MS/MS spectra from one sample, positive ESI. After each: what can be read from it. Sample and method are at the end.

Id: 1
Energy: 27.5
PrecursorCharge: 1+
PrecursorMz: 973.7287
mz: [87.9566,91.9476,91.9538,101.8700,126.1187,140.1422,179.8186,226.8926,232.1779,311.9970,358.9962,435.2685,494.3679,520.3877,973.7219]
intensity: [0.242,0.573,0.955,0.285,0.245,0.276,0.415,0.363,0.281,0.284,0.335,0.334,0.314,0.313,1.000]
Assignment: Ion formula C63H98NaO6+; adduct and structure open. A better scan would help confirm this. Much of the strong signal is not assigned to this ion. RT 1159 s.

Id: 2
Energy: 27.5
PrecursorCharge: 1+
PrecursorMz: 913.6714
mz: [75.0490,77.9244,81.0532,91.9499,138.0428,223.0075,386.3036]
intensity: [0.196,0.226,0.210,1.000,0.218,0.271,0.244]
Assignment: Best ion formula, uncertain: C57H94KO6+. Another ion of the same compound would help confirm this. Much of the strong signal is not assigned to this ion. RT 1159 s.

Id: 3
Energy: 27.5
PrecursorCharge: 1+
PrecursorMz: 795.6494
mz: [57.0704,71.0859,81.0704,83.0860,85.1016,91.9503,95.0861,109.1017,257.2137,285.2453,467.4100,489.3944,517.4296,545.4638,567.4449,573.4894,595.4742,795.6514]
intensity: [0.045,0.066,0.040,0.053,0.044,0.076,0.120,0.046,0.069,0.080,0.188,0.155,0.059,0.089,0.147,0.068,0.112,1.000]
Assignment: C49H88NaO6+; most likely C49H88O6 as [M+Na]+. No structure assigned. Class: Glycerolipids. (p = 0.74). RT 1161 s.
Peak assignments: 795.6514 C49H88NaO6+ (precursor); 595.4742 C37H64NaO4+; 567.4449 C35H60NaO4+; 517.4296 C33H57O4+; 285.2453 C17H33O3+; 257.2137 C15H29O3+; 109.1017 C8H13+; 95.0861 C7H11+; 85.1016 C6H13+; 83.0860 C6H11+; 81.0704 C6H9+; 71.0859 C5H11+; 57.0704 C4H9+

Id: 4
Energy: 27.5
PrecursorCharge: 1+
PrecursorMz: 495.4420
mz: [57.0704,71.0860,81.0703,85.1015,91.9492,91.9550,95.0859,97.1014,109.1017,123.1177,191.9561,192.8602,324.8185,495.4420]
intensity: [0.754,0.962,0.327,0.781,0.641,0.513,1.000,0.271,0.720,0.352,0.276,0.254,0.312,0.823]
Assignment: Best ion formula, uncertain: C31H59O4+. RT 1161 s.
Peak assignments: 495.4420 C31H59O4+ (precursor); 123.1177 C9H15+; 109.1017 C8H13+; 97.1014 C7H13+; 95.0859 C7H11+; 85.1015 C6H13+; 81.0703 C6H9+; 71.0860 C5H11+; 57.0704 C4H9+

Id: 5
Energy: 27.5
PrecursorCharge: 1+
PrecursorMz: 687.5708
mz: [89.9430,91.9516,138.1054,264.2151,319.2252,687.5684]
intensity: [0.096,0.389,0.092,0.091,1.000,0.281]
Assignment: Likely the lipid CE 18:2;O (C45H76O3, [M+Na]+). A better scan would help confirm this. (p = 0.78). RT 1162 s.

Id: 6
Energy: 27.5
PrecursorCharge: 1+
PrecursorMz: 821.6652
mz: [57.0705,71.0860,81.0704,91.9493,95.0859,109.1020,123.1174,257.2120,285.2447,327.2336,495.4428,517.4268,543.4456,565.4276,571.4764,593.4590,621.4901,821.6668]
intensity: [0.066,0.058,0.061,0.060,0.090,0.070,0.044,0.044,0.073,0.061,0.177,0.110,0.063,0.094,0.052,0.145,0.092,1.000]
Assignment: C51H90NaO6+; most likely C51H90O6 as [M+Na]+. No structure assigned. Class: Glycerolipids. (p = 0.76). RT 1164 s.
Peak assignments: 821.6668 C51H90NaO6+ (precursor); 621.4901 C39H66NaO4+; 593.4590 C37H62NaO4+; 565.4276 C35H58NaO4+; 543.4456 C35H59O4+; 285.2447 C17H33O3+; 257.2120 C15H29O3+; 123.1174 C9H15+; 109.1020 C8H13+; 95.0859 C7H11+; 81.0704 C6H9+; 71.0860 C5H11+; 57.0705 C4H9+

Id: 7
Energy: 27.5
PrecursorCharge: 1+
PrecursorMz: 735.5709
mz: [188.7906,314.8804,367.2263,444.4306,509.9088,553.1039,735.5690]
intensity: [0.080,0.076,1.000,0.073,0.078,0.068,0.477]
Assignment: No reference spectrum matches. Tentative formulas, best first: C51H75O3+, score 0.10. RT 1165 s.

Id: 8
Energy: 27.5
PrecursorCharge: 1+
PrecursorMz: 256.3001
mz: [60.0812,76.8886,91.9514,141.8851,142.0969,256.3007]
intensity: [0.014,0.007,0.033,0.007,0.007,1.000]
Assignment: Best ion formula, uncertain: C17H38N+. RT 1165 s.

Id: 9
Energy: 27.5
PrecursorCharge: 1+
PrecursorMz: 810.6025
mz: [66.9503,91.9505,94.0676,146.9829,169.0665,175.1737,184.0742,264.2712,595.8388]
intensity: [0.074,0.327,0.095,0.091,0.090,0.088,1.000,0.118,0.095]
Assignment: C46H85NO8P+; most likely C46H84NO8P as [M+H]+. No structure assigned. Class: Glycerophospholipids. (p = 0.80) The spectrum may be mixed. RT 1166 s.
Peak assignments: 264.2712 C18H34N+; 184.0742 C5H15NO4P+; 169.0665 C12H9O+

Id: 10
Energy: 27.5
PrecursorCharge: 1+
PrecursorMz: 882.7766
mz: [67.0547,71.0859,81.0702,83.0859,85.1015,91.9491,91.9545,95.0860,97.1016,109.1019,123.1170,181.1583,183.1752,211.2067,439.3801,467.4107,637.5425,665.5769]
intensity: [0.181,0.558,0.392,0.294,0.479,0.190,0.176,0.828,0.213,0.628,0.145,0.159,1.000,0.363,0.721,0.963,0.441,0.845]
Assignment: C53H104NO8+; most likely C53H100O8 as [M+NH4]+. No structure assigned. Class: Glycerolipids. (p = 0.85). RT 1167 s.
Peak assignments: 665.5769 C41H77O6+; 637.5425 C39H73O6+; 467.4107 C29H55O4+; 439.3801 C27H51O4+; 211.2067 C14H27O+; 183.1752 C12H23O+; 181.1583 C12H21O+; 123.1170 C9H15+; 109.1019 C8H13+; 97.1016 C7H13+; 95.0860 C7H11+; 85.1015 C6H13+; 83.0859 C6H11+; 81.0702 C6H9+; 71.0859 C5H11+; 67.0547 C5H7+
Ranked candidates for C53H100O8 [M+NH4]+: CCCCCCCCCCCC(=O)OCC(COC(=O)CCCCCCCCCCC)(COC(=O)CCCCCCCCCCC)COC(=O)CCCCCCCCCCC 0.27; CCCCCCCCCC(C)C(=O)OCC(COC(=O)C(C)CCCCCCCCC)(COC(=O)C(C)CCCCCCCCC)COC(=O)C(C)CCCCCCCCC 0.06; something else 0.67

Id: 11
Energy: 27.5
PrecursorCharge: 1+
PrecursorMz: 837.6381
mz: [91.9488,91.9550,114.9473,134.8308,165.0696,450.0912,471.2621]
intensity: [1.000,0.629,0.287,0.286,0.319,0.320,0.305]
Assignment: Best ion formula, uncertain: C51H90KO6+. Another ion of the same compound would help confirm this. Much of the strong signal is not assigned to this ion. RT 1167 s.

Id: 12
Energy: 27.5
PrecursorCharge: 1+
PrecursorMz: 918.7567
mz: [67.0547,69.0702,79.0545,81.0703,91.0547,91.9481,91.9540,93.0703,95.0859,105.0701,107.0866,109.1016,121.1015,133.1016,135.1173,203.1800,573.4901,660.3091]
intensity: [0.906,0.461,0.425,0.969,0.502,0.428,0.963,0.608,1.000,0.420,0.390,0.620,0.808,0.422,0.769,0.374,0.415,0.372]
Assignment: Best ion formula, uncertain: C59H100NO6+. (p = 0.71). RT 1168 s.
Peak assignments: 573.4901 C37H65O4+; 203.1800 C15H23+; 135.1173 C10H15+; 133.1016 C10H13+; 121.1015 C9H13+; 109.1016 C8H13+; 107.0866 C8H11+; 105.0701 C8H9+; 95.0859 C7H11+; 93.0703 C7H9+; 91.0547 C7H7+; 81.0703 C6H9+; 79.0545 C6H7+; 69.0702 C5H9+; 67.0547 C5H7+

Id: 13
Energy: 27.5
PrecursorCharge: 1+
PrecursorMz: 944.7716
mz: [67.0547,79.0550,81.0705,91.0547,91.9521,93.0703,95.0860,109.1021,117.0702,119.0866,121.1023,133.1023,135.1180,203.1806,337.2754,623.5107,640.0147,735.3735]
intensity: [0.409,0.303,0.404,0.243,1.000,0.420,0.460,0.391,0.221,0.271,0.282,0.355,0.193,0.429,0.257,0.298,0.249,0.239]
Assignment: Ion formula C61H102NO6+; adduct and structure open. Class: Glycerolipids. (p = 1.00). RT 1168 s.
Peak assignments: 623.5107 C41H67O4+; 337.2754 C21H37O3+; 203.1806 C15H23+; 135.1180 C10H15+; 133.1023 C10H13+; 121.1023 C9H13+; 119.0866 C9H11+; 117.0702 C9H9+; 109.1021 C8H13+; 95.0860 C7H11+; 93.0703 C7H9+; 91.0547 C7H7+; 81.0705 C6H9+; 79.0550 C6H7+; 67.0547 C5H7+

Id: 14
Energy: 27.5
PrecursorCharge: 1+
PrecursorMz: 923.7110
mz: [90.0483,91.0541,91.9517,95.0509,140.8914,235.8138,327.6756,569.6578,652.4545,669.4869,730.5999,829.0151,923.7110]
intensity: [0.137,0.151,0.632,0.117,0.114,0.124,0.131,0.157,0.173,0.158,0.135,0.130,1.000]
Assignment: Best ion formula, uncertain: C59H96NaO6+. A better scan would help confirm this. RT 1168 s.

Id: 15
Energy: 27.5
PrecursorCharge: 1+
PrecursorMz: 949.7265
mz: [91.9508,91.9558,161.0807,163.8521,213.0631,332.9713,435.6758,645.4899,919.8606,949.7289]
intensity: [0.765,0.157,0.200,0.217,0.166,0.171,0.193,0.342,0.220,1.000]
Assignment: Best ion formula, uncertain: C61H98NaO6+. A better scan would help confirm this. Much of the strong signal is not assigned to this ion. RT 1168 s.

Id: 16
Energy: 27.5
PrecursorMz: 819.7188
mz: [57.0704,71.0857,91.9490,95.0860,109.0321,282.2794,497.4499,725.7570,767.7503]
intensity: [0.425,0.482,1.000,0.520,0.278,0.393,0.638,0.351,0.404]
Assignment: Best ion formula, uncertain: C50H95N2O6+. Another ion of the same compound would help confirm this. (p = 0.70). RT 1168 s.
Peak assignments: 282.2794 C18H36NO+; 95.0860 C7H11+; 71.0857 C5H11+; 57.0704 C4H9+

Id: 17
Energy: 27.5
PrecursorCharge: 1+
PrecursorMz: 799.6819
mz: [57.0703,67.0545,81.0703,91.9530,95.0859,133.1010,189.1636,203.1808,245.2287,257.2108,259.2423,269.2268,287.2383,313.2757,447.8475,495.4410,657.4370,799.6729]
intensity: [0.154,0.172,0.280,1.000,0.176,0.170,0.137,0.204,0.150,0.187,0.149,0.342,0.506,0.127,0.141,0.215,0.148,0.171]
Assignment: Ion formula C51H91O6+; adduct and structure open. Class: Glycerolipids. (p = 0.92). RT 1168 s.
Peak assignments: 495.4410 C31H59O4+; 313.2757 C19H37O3+; 287.2383 C20H31O+; 269.2268 C20H29+; 259.2423 C19H31+; 257.2108 C15H29O3+; 245.2287 C18H29+; 203.1808 C15H23+; 189.1636 C14H21+; 133.1010 C10H13+; 95.0859 C7H11+; 81.0703 C6H9+; 67.0545 C5H7+; 57.0703 C4H9+

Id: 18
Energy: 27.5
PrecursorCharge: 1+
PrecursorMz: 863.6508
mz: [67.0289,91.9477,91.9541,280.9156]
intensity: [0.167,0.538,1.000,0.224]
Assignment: Best ion formula, uncertain: C53H92KO6+. Another ion of the same compound would help confirm this. Much of the strong signal is not assigned to this ion. RT 1173 s.

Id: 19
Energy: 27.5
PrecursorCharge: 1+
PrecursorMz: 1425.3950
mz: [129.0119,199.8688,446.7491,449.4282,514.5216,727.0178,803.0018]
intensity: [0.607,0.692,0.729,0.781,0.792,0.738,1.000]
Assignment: Reads as siloxane background ion. A better scan would help confirm this. (p = 0.93). RT 1173 s.

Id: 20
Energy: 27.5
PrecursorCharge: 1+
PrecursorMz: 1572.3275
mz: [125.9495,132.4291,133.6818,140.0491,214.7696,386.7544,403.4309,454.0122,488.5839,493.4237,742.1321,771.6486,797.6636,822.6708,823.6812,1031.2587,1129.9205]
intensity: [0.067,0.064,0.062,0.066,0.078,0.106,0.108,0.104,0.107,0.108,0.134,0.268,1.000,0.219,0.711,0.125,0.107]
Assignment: Ion formula C98H180NaO12+; adduct and structure open. Another ion of the same compound would help confirm this. Much of the strong signal is not assigned to this ion. RT 1175 s.

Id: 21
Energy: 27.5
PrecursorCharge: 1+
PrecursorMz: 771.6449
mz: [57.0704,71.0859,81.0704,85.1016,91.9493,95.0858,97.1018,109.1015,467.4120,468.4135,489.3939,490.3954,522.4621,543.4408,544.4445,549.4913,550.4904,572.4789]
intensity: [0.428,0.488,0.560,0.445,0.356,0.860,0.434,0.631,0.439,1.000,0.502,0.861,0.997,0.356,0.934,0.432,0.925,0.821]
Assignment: Ion formula C47H88NaO6+; adduct and structure open. Class: Glycerolipids. (p = 0.92). RT 1175 s.
Peak assignments: 543.4408 C33H60NaO4+; 109.1015 C8H13+; 97.1018 C7H13+; 95.0858 C7H11+; 85.1016 C6H13+; 81.0704 C6H9+; 71.0859 C5H11+; 57.0704 C4H9+

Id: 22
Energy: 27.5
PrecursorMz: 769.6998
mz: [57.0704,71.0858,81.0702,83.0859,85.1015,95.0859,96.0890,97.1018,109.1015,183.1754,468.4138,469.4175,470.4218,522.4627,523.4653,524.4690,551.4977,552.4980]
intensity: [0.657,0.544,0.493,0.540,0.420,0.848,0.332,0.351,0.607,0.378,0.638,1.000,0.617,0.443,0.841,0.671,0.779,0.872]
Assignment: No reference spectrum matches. No formula scored well. Fragments with one fitting formula: 109.1015 C8H13+, 97.1018 C7H13+, 95.0859 C7H11+, 85.1015 C6H13+, 83.0859 C6H11+, 81.0702 C6H9+, 71.0858 C5H11+, 57.0704 C4H9+. RT 1175 s.

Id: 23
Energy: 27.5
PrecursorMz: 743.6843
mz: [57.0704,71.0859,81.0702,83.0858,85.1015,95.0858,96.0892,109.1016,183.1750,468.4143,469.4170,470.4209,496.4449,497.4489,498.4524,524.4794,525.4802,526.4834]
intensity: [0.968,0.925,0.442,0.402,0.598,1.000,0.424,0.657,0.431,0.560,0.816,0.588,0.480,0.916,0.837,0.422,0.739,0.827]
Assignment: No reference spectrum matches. No formula scored well. Fragments with one fitting formula: 109.1016 C8H13+, 95.0858 C7H11+, 85.1015 C6H13+, 83.0858 C6H11+, 81.0702 C6H9+, 71.0859 C5H11+, 57.0704 C4H9+. RT 1175 s.

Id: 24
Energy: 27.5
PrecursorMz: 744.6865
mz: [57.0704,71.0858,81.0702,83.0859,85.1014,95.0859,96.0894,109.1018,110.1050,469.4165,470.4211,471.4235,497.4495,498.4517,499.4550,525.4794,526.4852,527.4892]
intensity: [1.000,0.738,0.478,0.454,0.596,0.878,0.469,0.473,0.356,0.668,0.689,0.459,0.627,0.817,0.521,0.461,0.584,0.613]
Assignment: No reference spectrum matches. Tentative formulas, best first: C48H90NO4+, score 0.42. Fragments with one fitting formula: 109.1018 C8H13+, 95.0859 C7H11+, 85.1014 C6H13+, 83.0859 C6H11+, 81.0702 C6H9+, 71.0858 C5H11+, 57.0704 C4H9+. RT 1175 s.

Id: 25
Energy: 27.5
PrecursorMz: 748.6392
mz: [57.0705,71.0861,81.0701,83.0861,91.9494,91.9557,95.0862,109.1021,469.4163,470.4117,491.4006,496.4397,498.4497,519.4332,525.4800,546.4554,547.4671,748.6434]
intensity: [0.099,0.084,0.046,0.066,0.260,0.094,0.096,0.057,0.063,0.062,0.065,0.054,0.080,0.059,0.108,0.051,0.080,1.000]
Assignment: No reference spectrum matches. No formula scored well. Fragments with one fitting formula: 109.1021 C8H13+, 95.0862 C7H11+, 83.0861 C6H11+, 81.0701 C6H9+, 71.0861 C5H11+, 57.0705 C4H9+. RT 1175 s.

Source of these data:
Organism: Mus musculus
Instrument: Thermo Q Exactive Orbitrap
Treatment: vehicle
Medium: linoleic acid-enriched diet
Material: blood plasma
Sample metadata: diet: LA; sample source: Plasma
Dataset: Diet modulates the protective effects of dimethyl fumarate mediated by the immunometabolic neutrophil receptor HCA2 - Lipidomics
Accession: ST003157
